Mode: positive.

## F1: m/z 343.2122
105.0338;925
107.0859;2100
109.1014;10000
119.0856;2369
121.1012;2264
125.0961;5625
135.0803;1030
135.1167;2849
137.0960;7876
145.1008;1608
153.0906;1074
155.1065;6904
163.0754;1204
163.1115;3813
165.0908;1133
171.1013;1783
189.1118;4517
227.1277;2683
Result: By mass alone: 145.1008 C11H13+, 135.1167 C10H15+, 125.0961 C8H13O+, 119.0856 C9H11+, 109.1014 C8H13+, 107.0859 C8H11+. RT 4.8 min.

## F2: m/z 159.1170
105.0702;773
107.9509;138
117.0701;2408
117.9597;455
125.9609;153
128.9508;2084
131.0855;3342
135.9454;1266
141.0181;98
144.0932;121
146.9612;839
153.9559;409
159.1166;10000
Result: By mass alone: 131.0855 C10H11+, 117.0701 C9H9+, 105.0702 C8H9+. RT 4.8 min.

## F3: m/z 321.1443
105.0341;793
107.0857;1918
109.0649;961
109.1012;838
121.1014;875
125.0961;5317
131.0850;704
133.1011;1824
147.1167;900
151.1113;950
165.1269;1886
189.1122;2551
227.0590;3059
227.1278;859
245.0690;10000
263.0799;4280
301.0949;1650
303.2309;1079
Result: By mass alone: 147.1167 C11H15+, 133.1011 C10H13+, 131.0850 C10H11+, 125.0961 C8H13O+, 109.1012 C8H13+, 109.0649 C7H9O+, 107.0857 C8H11+. RT 4.8 min.

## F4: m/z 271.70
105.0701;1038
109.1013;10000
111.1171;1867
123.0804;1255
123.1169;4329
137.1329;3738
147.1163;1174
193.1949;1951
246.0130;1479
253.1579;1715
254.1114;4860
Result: No annotation. RT 4.8 min.

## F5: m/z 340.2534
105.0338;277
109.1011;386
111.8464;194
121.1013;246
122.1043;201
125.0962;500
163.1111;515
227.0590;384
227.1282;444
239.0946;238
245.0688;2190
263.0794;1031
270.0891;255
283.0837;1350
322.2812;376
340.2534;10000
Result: By mass alone: 125.0962 C8H13O+, 109.1011 C8H13+. RT 5.1 min.

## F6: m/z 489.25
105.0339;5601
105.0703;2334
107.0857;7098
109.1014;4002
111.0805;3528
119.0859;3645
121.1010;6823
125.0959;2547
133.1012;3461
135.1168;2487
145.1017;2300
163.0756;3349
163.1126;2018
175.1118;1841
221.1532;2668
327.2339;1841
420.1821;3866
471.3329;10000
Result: By mass alone: 145.1017 C11H13+, 135.1168 C10H15+, 133.1012 C10H13+, 119.0859 C9H11+, 111.0805 C7H11O+, 109.1014 C8H13+, 107.0857 C8H11+, 105.0703 C8H9+. RT 5.3 min.

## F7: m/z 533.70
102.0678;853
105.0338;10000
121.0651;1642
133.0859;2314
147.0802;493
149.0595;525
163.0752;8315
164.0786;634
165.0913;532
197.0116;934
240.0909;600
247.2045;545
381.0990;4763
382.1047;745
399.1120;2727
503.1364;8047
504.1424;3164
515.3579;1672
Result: By mass alone: 133.0859 C6H13O3+, 121.0651 C8H9O+. RT 5.6 min.

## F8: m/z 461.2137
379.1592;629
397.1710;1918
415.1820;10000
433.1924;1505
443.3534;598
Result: No annotation. RT 6.3 min.

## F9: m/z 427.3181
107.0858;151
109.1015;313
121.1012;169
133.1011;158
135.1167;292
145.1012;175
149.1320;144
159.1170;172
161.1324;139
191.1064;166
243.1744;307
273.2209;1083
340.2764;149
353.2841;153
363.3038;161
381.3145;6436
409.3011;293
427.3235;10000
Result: No confident match or formula. RT 6.5 min.

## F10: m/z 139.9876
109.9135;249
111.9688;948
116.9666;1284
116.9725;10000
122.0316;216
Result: Likely inorganic or metal-containing ion. RT 6.8 min.

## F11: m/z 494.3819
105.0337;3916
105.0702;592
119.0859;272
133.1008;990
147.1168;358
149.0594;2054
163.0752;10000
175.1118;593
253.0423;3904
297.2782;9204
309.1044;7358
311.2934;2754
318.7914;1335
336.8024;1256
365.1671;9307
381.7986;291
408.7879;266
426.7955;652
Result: By mass alone: 133.1008 C10H13+, 105.0702 C8H9+. RT 8.3 min.

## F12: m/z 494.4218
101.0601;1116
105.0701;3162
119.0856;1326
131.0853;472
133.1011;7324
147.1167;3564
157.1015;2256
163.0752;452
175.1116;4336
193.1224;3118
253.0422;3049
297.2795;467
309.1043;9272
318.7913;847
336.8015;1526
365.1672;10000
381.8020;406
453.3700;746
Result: By mass alone: 157.1015 C12H13+, 147.1167 C11H15+, 133.1011 C10H13+, 119.0856 C9H11+, 105.0701 C8H9+, 101.0601 C5H9O2+. RT 8.3 min.

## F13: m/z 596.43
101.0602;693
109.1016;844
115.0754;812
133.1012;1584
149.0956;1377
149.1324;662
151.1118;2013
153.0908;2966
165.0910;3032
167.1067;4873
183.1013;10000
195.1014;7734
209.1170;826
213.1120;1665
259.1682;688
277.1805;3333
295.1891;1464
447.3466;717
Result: By mass alone: 151.1118 C10H15O+, 149.1324 C11H17+, 133.1012 C10H13+, 115.0754 C6H11O2+, 109.1016 C8H13+, 101.0602 C5H9O2+. RT 8.3 min.

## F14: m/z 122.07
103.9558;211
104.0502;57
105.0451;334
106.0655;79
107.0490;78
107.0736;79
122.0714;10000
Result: By mass alone: 105.0451 C6H5N2+. RT 8.4 min.

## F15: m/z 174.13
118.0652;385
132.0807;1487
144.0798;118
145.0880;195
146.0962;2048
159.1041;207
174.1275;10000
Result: No confident match or formula. RT 8.5 min.

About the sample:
The study covers: Homo sapiens, Felis catus
MS platform: qExactive
Method: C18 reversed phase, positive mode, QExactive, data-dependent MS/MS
Extract: 70% methanol swab extract
Data set: Fermentation Festival Samples GNPS
